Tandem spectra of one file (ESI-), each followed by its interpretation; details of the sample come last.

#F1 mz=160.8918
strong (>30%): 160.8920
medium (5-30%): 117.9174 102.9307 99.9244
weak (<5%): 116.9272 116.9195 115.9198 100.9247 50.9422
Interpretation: Reads as inorganic or metal-containing ion. The spectrum may be mixed. RT 1971 s. Collision energy 21.5.

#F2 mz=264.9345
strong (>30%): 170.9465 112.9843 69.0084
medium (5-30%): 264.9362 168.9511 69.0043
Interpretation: Reads as inorganic or metal-containing ion. This scan alone may not settle the call. RT 1971 s. Collision energy 21.5.

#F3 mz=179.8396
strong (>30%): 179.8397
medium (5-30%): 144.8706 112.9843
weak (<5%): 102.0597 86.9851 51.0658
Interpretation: Reads as inorganic or metal-containing ion. RT 1972 s. Collision energy 21.5.

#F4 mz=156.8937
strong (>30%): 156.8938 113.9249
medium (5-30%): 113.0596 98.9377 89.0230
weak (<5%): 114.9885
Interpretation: Reads as inorganic or metal-containing ion. The spectrum may be mixed. RT 1973 s. Collision energy 21.5.

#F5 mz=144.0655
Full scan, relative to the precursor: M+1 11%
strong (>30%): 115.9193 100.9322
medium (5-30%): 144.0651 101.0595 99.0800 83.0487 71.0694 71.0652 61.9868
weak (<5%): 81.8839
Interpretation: Reads as inorganic or metal-containing ion. RT 1973 s. Collision energy 21.5.

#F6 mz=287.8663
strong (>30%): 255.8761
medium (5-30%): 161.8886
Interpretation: Reads as inorganic or metal-containing ion. This scan alone may not settle the call. RT 1974 s. Collision energy 21.5.

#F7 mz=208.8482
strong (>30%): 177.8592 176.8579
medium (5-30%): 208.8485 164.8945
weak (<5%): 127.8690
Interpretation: Reads as inorganic or metal-containing ion. RT 1974 s. Collision energy 21.5.

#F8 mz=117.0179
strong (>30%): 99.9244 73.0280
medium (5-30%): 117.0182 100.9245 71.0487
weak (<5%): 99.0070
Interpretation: Reads as inorganic or metal-containing ion. The spectrum may be mixed. RT 1974 s. Collision energy 21.5.

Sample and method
Organism or sample type: Solanum lycopersicum
Mass spectrometer: Thermo Q Exactive Plus Orbitrap
Study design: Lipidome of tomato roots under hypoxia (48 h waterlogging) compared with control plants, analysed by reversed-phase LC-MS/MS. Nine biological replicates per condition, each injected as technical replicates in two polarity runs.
This injection: extract: isopropanol/chloroform/methanol lipid extraction; strain: Moneymaker; method: C30 reversed phase, negative mode; material: roots; treatment: control (no waterlogging)
Study: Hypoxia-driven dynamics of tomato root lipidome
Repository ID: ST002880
